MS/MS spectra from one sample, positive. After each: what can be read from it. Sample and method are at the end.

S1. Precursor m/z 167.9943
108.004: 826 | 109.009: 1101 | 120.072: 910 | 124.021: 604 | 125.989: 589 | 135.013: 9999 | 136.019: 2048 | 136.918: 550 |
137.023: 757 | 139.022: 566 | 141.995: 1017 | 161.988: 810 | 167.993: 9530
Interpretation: Likely 2-Mercaptobenzothiazole, Sc1nc2ccccc2s1 (C7H5NS2, [M+H]+). Likely class: Benzothiazoles. A better scan would help confirm this. Retention time: 230 s.
Structure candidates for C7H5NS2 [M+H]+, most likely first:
2-Mercaptobenzothiazole, Sc1nc2ccccc2s1: 86%
not listed: 14%
Peak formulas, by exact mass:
167.993 C7H6NS2+ precursor
124.021 C6H6NS+ loss of CS

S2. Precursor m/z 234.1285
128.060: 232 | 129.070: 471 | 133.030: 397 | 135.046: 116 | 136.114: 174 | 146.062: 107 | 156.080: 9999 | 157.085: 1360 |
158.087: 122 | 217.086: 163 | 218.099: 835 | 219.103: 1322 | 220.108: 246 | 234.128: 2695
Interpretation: Ranked ion formulas (unconfirmed): C17H16N+ (score 0.90, explains 47%). If right, neutral C17H15N, [M+H]+. If C17H16N+: fragments: 156.080 C11H10N+, 129.070 C10H9+. Losses from the precursor: C6H6 to 156.080. Retention time: 249 s.

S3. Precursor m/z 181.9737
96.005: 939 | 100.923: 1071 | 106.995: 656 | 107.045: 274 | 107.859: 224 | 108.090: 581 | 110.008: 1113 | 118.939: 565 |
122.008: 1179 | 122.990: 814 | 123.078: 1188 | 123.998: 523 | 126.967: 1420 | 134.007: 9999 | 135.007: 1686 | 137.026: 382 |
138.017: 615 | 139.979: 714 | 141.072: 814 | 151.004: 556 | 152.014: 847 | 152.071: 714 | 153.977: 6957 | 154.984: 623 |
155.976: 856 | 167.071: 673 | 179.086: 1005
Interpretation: Tentative composition C7H4NOS2+. Possibly formed in the source. Retention time: 255 s.
Peak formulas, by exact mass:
153.977 C6H4NS2+ loss of CO
134.007 C7H4NS+ loss of OS
126.967 C5H3S2+ loss of C2HNO

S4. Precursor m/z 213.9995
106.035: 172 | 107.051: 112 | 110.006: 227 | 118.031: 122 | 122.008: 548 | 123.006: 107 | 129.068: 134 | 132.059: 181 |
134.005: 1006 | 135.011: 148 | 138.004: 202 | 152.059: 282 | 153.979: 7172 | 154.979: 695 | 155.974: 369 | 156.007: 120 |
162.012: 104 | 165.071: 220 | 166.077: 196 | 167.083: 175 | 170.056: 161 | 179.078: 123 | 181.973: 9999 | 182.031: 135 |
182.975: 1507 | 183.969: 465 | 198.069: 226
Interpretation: Likely inorganic or metal-containing ion. Retention time: 255 s.

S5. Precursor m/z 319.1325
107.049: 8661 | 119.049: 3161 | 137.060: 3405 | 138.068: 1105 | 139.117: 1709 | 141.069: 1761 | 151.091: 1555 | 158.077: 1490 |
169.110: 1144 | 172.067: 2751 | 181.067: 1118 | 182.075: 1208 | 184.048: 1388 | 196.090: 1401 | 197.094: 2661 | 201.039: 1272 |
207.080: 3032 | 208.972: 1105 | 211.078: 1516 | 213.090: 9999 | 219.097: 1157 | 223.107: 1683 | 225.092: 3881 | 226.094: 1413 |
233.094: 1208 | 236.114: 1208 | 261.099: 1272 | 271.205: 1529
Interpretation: Tentative composition C21H19O3+. Retention time: 255 s.
Peak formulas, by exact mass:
233.094 C17H13O+ loss of C4H6O2
225.092 C15H13O2+ loss of C6H6O
213.090 C14H13O2+
207.080 C15H11O+
141.069 C11H9+
137.060 C8H9O2+
119.049 C8H7O+
107.049 C7H7O+

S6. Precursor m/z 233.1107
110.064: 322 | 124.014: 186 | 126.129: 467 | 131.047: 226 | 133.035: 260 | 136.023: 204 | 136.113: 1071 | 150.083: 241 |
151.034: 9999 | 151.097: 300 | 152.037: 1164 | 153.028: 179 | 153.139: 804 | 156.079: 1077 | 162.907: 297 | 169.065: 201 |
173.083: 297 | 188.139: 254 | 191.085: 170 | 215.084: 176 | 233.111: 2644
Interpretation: The ion is C13H17N2S+. A better scan would help confirm this. Some main peaks are unassigned, so the spectrum may be mixed. Retention time: 259 s.

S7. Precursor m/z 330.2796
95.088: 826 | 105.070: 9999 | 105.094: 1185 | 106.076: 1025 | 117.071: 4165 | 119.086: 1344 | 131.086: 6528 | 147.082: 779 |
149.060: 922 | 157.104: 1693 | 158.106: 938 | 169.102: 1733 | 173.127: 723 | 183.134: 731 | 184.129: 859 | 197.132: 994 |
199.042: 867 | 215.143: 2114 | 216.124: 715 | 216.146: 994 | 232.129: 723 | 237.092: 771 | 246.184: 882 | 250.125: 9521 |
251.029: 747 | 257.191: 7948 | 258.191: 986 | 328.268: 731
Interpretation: Tentative composition C22H36NO+. Retention time: 260 s.
Peak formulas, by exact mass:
257.191 C18H25O+ loss of C4H11N
246.184 C16H24NO+ loss of C6H12
215.143 C15H19O+
169.102 C13H13+
131.086 C10H11+
119.086 C9H11+
117.071 C9H9+
105.070 C8H9+

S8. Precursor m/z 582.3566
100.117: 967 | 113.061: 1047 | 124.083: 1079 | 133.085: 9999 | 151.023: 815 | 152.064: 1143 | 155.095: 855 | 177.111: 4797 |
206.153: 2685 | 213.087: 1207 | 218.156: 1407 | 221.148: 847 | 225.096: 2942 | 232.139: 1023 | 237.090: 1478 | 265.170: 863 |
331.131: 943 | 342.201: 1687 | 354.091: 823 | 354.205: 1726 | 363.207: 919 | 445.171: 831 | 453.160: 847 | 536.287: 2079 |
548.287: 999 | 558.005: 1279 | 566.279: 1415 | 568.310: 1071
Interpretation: No annotation. Retention time: 261 s.

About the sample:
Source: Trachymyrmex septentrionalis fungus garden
Instrument: maXis
Method: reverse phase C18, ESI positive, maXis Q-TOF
Extract: dichloromethane-methanol 2:1
Latitude and longitude as deposited: 35.88 N, 78.76 W
Material: fungus garden
Study: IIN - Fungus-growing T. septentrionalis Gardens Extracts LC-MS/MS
